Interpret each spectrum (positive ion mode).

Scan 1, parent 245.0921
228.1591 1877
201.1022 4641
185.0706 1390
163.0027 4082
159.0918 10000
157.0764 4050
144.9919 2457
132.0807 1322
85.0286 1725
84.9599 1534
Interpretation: Neutral losses: CO2 to 201.1022, C2H4O2 to 185.0706, C3H2O3 to 159.0918. Low-mass fragments fit 159.0918 C10H11N2+, 157.0764 C10H9N2+, 132.0807 C9H10N+, 85.0286 C4H5O2+. Commonly read as 159.0918 (tryptophan immonium), though other structures fit. RT = 72 s

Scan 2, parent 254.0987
254.0990 10000 = precursor
180.0649 1541 = C9H10NO3+ (loss of CH7NaO2)
162.0553 3093 = C9H8NO2+ (loss of CH9NaO3)
144.0444 1080 = C9H6NO+
136.0759 1055 = C8H10NO+
121.0285 2443 = C7H5O2+
105.0336 2842 = C7H5O+
85.0287 1110 = C4H5O2+
76.0396 608 = C2H6NO2+
75.0554 1396
Interpretation: Ion formula probably C10H17NNaO5+. This ion alone may not settle the call. RT = 84 s

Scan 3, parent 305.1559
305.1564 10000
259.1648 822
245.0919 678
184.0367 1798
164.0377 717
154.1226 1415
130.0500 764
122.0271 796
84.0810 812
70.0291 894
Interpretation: Low-mass fragments fit 84.0810 C5H10N+, 70.0291 C3H4NO+. Commonly read as 84.0810 (lysine or pipecolate immonium), though other structures fit. RT = 89 s

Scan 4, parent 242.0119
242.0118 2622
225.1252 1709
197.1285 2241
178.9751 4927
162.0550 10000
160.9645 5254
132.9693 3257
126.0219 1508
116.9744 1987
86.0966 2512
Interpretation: Neutral losses: SO3 to 162.0550. RT = 95 s

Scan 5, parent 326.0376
326.0372 10000 = precursor
308.0265 5527 = C11H10N5O2S2+ (loss of H2O)
296.0264 4814 = C10H10N5O2S2+ (loss of CH2O)
261.0313 2988 = C10H7N5O2S+•
260.0216 958
233.0366 2644 = C9H7N5OS+•
144.0445 1992 = C9H6NO+
134.0601 3689 = C8H8NO+
105.0333 975 = C7H5O+
90.0551 2632 = C3H8NO2+
Interpretation: Ion formula probably C11H12N5O3S2+. RT = 88 s.
Possible structures for C11H11N5O3S2 [M+H]+ (probability): Urothion, CSc1c(C(O)CO)sc2nc3nc(N)[nH]c(=O)c3nc12, p=0.42; none of these, p=0.58

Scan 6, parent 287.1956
287.1960 10000 = precursor
269.1495 1952
240.1351 3696 = C13H20O4+•
227.1754 1700 = C12H23N2O2+ (loss of C2H4O2)
198.1238 4932
182.1542 5068 = C11H20NO+
181.0974 3037
164.1074 3459
130.0862 3169 = C6H12NO2+
84.0809 5166 = C5H10N+
Interpretation: Ion formula probably C14H27N2O4+. RT = 73 s

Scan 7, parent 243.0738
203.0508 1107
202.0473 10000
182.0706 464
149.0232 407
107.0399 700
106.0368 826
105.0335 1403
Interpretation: Ranked ion formulas (unconfirmed): C11H12N2NaO3+ 0.10. RT = 82 s

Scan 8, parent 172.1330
172.1329 4541 = precursor
150.0142 3171
132.1019 3406 = C6H14NO2+ (loss of C3H4)
130.0860 3855 = C6H12NO2+ (loss of C3H6)
112.1120 10000 = C7H14N+ (loss of C2H4O2)
95.0855 3171 = C7H11+ (loss of C2H7NO2)
89.0709 4768
86.0965 8677 = C5H12N+ (loss of C4H6O2)
76.0396 3823 = C2H6NO2+ (loss of C7H12)
69.0702 4204 = C5H9+
Interpretation: C9H18NO2+; most likely C9H17NO2 as [M+H]+. No structure assigned. RT = 94 s

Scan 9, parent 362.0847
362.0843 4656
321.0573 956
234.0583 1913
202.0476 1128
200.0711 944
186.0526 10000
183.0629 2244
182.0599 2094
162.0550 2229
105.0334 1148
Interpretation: Neutral losses: C6H8O6 to 186.0526. Ranked ion formulas (unconfirmed): C15H17NNaO8+ 0.68. If right, neutral C15H17NO8, [M+Na]+. Under C15H17NNaO8+: fragment formulas: 321.0573 C13H14NaO8+, 202.0476 C9H9NNaO3+, 200.0711 C12H10NO2+, 186.0526 C9H9NNaO2+, 183.0629 C7H12NaO4+, 182.0599 C12H8NO+, 162.0550 C9H8NO2+, 105.0334 C7H5O+. RT = 92 s

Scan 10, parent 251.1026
190.0501 2888 = C10H8NO3+ (loss of C2H7NO)
162.0556 690 = C9H8NO2+ (loss of C3H7NO2)
137.0597 856 = C8H9O2+
129.0659 1532 = C5H9N2O2+
122.0600 2155 = C7H8NO+
118.0319 724
106.0370 956
105.0336 10000 = C7H5O+
84.0446 1192 = C4H6NO+
83.0605 643 = C4H7N2+
Interpretation: [M+H]+ of C12H14N2O4; best candidate, uncertain: 5-amino-2-benzamido-5-oxopentanoic acid, NC(=O)CCC(NC(=O)c1ccccc1)C(=O)O. RT = 73 s.
Possible structures for C12H14N2O4 [M+H]+ (probability): 5-amino-2-benzamido-5-oxopentanoic acid, NC(=O)CCC(NC(=O)c1ccccc1)C(=O)O, p=0.70; none of these, p=0.30

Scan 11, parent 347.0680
347.0679 10000 = precursor
259.0582 1206 = C12H12NaO5+ (loss of C2H4N2S)
235.0494 973
217.0376 1617
201.1233 8364
184.0369 902 = C9H7NNaO2+
156.1023 1082 = C8H14NO2+
153.0909 941 = C9H13O2+
148.0040 924 = C2H7NNaO3S+
85.0285 1189 = C4H5O2+
Interpretation: C14H16N2NaO5S+; most likely C14H16N2O5S as [M+Na]+. No structure assigned. This ion alone may not settle the call. RT = 94 s

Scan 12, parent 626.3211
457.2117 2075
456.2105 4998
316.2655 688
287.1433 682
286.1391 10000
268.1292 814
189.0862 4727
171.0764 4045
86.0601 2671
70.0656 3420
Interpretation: Low-mass fragments fit 171.0764 C7H11N2O3+, 86.0601 C4H8NO+, 70.0656 C4H8N+. Commonly read as 70.0656 (proline immonium), though other structures fit. RT = 94 s

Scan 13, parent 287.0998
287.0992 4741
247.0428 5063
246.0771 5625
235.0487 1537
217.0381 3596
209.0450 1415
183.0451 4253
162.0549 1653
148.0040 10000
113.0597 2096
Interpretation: Ion formula probably C13H16N2NaO4+. This ion alone may not settle the call. RT = 95 s

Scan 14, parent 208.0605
208.0605 1920 = precursor
190.0497 476 = C10H8NO3+ (loss of H2O)
168.1133 639
163.0585 1238
162.0551 10000 = C9H8NO2+ (loss of CH2O2)
111.0920 465
105.0336 327
61.0401 352
Interpretation: C10H10NO4+; most likely C10H9NO4 as [M+H]+. No structure assigned. RT = 85 s

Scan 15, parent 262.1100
245.0839 5225 = C11H17O4S+ (loss of NH3)
200.1276 2219 = C10H18NO3+ (loss of CH2OS)
185.0808 6973 = C9H13O4+ (loss of C2H7NS)
167.0704 2498 = C9H11O3+ (loss of C2H9NOS)
149.0598 5337 = C9H9O2+
139.0755 1580 = C8H11O2+
130.0497 1365 = C5H8NO3+
121.0648 3755 = C8H9O+
120.0808 8057 = C8H10N+
116.0706 10000 = C5H10NO2+
Interpretation: Ion formula probably C11H20NO4S+. RT = 96 s

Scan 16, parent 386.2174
386.2173 10000 = precursor
291.1207 815
189.0910 3975 = C12H13O2+
162.0549 1813 = C9H8NO2+
161.0962 3521 = C11H13O+
147.0804 1361 = C10H11O+
133.1011 928 = C10H13+
119.0856 1583 = C9H11+
85.0285 2458 = C4H5O2+
60.0813 1177 = C3H10N+
Interpretation: Ion formula probably C19H32NO7+. RT = 95 s

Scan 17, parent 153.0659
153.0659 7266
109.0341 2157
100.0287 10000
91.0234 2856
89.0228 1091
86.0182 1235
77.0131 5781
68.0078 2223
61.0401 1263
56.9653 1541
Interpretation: C7H9N2O2+; most likely C7H8N2O2 as [M+H]+. No structure assigned. Much of the strong signal is not assigned to this ion. RT = 93 s

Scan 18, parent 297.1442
297.1441 10000 = precursor
256.0262 1201
255.0832 1382
233.0106 2695
130.0862 1099 = C6H12NO2+
126.0913 564 = C7H12NO+
126.0550 1174 = C6H8NO2+
84.0810 2052 = C5H10N+
74.0964 335 = C4H12N+
61.0401 419
Interpretation: C14H21N2O5+; most likely C14H20N2O5 as [M+H]+. No structure assigned. This scan alone may not settle the call. RT = 94 s.
Possible structures (probability): CC(=O)NC(CCCCn1ccc(=O)c(O)c1C)C(=O)O as [M+H]+ (in silico), p=0.06; CC(=O)NC(CCCC[n+]1cc(O)cc(CO)c1)C(=O)O as [M]+, p=0.06; CC(=O)NC(CCCCn1cc(O)c(=O)cc1C)C(=O)O as [M+H]+ (in silico), p=0.05; none of these, p=0.83

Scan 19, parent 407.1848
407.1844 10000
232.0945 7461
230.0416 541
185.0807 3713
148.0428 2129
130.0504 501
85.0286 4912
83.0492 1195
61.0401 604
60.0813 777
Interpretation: Low-mass fragments fit 130.0504 C5H8NO3+, 85.0286 C4H5O2+, 83.0492 C5H7O+, 60.0813 C3H10N+. Commonly read as 85.0286 (the acylcarnitine marker), though other structures fit. Ranked ion formulas (unconfirmed): C17H31N2O7S+ 0.43. RT = 74 s

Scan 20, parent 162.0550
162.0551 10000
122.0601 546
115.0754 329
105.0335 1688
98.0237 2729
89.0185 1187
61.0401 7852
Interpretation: Composition C9H8NO2+; not identified further. This ion alone may not settle the call. RT = 91 s

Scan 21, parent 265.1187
224.0952 1085
147.0765 1300 = C5H11N2O3+
136.0756 1621 = C8H10NO+
130.0499 8389 = C5H8NO3+
129.0656 1202 = C5H9N2O2+
126.0219 10000
99.0804 1539 = C6H11O+
91.0542 1105 = C7H7+
84.0445 1313 = C4H6NO+
71.0858 1432 = C5H11+
Interpretation: [M+H]+ of C13H16N2O4; a weak lead is Phenylacetylglutamine, NC(=O)CCC(NC(=O)Cc1ccccc1)C(=O)O or something close to it. RT = 96 s.
Possible structures for C13H16N2O4 [M+H]+ (probability): Phenylacetylglutamine, NC(=O)CCC(NC(=O)Cc1ccccc1)C(=O)O, p=0.21; none of these, p=0.79

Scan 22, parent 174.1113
174.1124 1710 = precursor
156.1020 10000 = C8H14NO2+ (loss of H2O)
139.0753 2864 = C8H11O2+ (loss of H2O + NH3)
132.1021 2139 = C6H14NO2+ (loss of C2H2O)
114.0914 6147 = C6H12NO+ (loss of C2H4O2)
114.0662 3381
111.0803 1681 = C7H11O+ (loss of CH5NO2)
100.0393 2373 = C4H6NO2+ (loss of C4H10O)
90.0552 1713 = C3H8NO2+ (loss of C5H8O)
86.0965 6694 = C5H12N+ (loss of C3H4O3)
Interpretation: C8H16NO3+; most likely C8H15NO3 as [M+H]+. No structure assigned. RT = 90 s

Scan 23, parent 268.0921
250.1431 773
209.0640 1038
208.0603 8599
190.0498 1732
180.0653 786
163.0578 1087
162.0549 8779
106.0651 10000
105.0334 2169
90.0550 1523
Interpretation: Low-mass fragments fit 106.0651 C7H8N+, 90.0550 C3H8NO2+. Ranked ion formulas (unconfirmed): C11H14N3O5+ 0.15. RT = 88 s

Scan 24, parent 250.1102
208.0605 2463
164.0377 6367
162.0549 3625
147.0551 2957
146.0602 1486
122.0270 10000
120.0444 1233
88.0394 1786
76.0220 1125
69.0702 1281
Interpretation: Low-mass fragments fit 88.0394 C3H6NO2+, 69.0702 C5H9+. RT = 90 s

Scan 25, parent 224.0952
207.0509 1693
161.0632 1881 = C7H13O2S+ (loss of CH5NO2)
134.0270 3267 = C4H8NO2S+ (loss of C4H10O2)
126.0219 10000 = C2H8NO3S+ (loss of C6H10O)
115.0576 1835 = C6H11S+
113.0597 5981 = C6H9O2+
99.0805 1495 = C6H11O+
71.0859 1934 = C5H11+
71.0495 2952 = C4H7O+
61.0111 2330 = C2H5S+
Interpretation: [M+H]+ of C8H17NO4S; a weak lead is hexanoyltaurine, CCCCCC(=O)NCCS(=O)(=O)O or something close to it. Class: Fatty Acyls. RT = 94 s.
Possible structures for C8H17NO4S [M+H]+ (probability): hexanoyltaurine, CCCCCC(=O)NCCS(=O)(=O)O, p=0.11; none of these, p=0.89

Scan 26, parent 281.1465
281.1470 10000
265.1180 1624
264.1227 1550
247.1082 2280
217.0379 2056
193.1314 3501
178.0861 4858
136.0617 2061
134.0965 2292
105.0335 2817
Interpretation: Ion formula probably C12H22N2NaO4+. RT = 92 s

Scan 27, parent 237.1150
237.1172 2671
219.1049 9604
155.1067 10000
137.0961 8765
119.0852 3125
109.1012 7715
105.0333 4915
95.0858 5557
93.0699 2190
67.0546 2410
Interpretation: Neutral losses: H2O to 219.1049. Ranked ion formulas (unconfirmed): C10H21O4S+ 0.88. If right, neutral C10H20O4S, [M+H]+. Under C10H21O4S+: peaks explained: 219.1049 C10H19O3S+, 155.1067 C9H15O2+, 137.0961 C9H13O+, 119.0852 C9H11+, 109.1012 C8H13+, 105.0333 C7H5O+, 95.0858 C7H11+, 93.0699 C7H9+, 67.0546 C5H7+. RT = 96 s

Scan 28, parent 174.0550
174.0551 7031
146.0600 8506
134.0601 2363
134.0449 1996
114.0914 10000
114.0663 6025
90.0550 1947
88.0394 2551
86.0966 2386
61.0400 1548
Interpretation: Ion formula probably C10H8NO2+. RT = 75 s

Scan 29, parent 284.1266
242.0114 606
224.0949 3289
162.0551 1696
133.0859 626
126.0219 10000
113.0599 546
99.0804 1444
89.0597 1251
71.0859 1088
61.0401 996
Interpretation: Low-mass fragments fit 133.0859 C6H13O3+, 113.0599 C6H9O2+, 99.0804 C6H11O+, 89.0597 C4H9O2+, 71.0859 C5H11+. RT = 90 s

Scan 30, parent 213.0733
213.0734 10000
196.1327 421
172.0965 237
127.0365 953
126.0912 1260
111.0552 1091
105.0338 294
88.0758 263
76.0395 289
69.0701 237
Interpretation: Low-mass fragments fit 111.0552 C5H7N2O+, 76.0395 C2H6NO2+, 69.0701 C5H9+. RT = 92 s

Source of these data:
Organism or sample type: Rattus norvegicus
Mass spectrometer: Q Exactive
Preparation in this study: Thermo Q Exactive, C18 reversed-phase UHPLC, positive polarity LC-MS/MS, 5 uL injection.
Material: urine
Method: C18 RP-UHPLC, Q Exactive, positive mode
